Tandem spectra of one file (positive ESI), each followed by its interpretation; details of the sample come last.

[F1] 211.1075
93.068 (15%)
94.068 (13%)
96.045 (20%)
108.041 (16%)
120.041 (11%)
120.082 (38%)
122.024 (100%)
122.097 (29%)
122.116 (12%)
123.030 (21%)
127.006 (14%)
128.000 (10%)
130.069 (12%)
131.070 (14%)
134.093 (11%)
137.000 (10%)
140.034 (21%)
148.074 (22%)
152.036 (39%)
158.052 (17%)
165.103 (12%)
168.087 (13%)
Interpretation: Ion C10H15N2O3+, likely [M+H]+ of C10H14N2O3; structure open. Elutes at 1.3 min.

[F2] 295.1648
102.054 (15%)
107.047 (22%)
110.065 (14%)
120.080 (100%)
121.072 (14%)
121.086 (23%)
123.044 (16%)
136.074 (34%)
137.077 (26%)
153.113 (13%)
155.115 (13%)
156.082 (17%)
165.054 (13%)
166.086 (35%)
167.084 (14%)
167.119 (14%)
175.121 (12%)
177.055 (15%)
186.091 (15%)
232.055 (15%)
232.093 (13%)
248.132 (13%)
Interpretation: Ion C15H23N2O4+, likely [M+H]+ of C15H22N2O4; structure open. A better scan would help confirm this. Elutes at 1.3 min.
Peaks:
- m/z 102.054 C4H8NO2+
- m/z 120.080 C8H10N+
- m/z 121.086 C5H13O3+
- m/z 123.044 C7H7O2+
- m/z 165.054 C9H9O3+
- m/z 166.086 C9H12NO2+
- m/z 167.084 C13H11+
- m/z 177.055 C10H9O3+
- m/z 186.091 C12H12NO+

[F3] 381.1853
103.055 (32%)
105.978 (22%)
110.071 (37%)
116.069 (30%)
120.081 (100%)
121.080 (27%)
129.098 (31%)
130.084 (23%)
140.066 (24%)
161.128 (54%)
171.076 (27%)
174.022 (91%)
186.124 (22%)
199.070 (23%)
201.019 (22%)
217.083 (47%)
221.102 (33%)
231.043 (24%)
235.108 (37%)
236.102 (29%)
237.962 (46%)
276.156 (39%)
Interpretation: By mass alone: 120.081 C8H10N+, 116.069 C5H10NO2+, 103.055 C8H7+. Formula: undetermined. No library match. Elutes at 1.3 min.

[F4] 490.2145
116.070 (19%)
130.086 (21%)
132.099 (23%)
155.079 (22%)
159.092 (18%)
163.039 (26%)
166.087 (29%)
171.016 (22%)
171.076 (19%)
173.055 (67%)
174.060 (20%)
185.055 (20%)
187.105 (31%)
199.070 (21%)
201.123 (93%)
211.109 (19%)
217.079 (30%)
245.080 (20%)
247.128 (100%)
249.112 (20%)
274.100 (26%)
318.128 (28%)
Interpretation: By mass alone: 116.070 C5H10NO2+. Formula: undetermined. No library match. Elutes at 1.3 min.

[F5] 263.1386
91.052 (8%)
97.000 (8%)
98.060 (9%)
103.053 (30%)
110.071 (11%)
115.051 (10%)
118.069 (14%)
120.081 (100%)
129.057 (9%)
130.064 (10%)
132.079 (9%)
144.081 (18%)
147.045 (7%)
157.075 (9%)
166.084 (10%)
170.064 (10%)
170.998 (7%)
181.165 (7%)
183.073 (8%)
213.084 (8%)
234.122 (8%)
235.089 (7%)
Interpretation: Tentative composition C14H19N2O3+. Likely class: Carboxylic acids and derivatives. Elutes at 1.5 min.
Peaks:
- m/z 98.060 C5H8NO+
- m/z 103.053 C8H7+
- m/z 120.081 C8H10N+
- m/z 130.064 C9H8N+
- m/z 132.079 C9H10N+
- m/z 144.081 C10H10N+
- m/z 147.045 C9H7O2+
- m/z 157.075 C10H9N2+

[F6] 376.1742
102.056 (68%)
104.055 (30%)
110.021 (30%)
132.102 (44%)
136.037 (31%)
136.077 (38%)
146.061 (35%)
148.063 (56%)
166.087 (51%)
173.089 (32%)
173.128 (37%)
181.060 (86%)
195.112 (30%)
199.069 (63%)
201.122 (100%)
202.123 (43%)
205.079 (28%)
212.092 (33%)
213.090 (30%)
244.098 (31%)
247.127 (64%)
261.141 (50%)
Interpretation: By mass alone: 132.102 C6H14NO2+, 102.056 C4H8NO2+. Formula: undetermined. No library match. Elutes at 1.5 min.

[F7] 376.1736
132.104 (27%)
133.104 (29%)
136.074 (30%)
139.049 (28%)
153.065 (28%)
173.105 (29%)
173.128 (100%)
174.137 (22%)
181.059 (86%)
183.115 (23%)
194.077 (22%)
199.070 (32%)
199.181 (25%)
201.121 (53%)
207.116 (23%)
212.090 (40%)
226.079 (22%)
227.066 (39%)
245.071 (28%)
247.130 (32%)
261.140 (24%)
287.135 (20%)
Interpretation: Mass differences fit C5H7NO3 to 247.130. By mass alone: 139.049 C6H7N2O2+. Formula: undetermined. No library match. Elutes at 1.5 min.

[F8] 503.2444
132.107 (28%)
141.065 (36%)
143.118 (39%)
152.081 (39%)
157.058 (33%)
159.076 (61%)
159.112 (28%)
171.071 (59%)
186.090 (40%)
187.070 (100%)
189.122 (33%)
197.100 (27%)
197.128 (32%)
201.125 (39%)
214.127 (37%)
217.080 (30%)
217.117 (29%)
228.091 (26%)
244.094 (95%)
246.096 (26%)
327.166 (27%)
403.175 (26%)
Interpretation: By mass alone: 143.118 C7H15N2O+, 141.065 C6H9N2O2+. Formula: undetermined. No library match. Elutes at 1.6 min.

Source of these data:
The study covers: Homo sapiens, Rattus norvegicus
MS platform: maXis
Preparation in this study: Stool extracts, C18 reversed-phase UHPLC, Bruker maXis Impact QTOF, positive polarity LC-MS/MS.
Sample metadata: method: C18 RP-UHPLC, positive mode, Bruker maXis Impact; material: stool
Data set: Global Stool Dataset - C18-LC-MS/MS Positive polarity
Keywords: Stool
MassIVE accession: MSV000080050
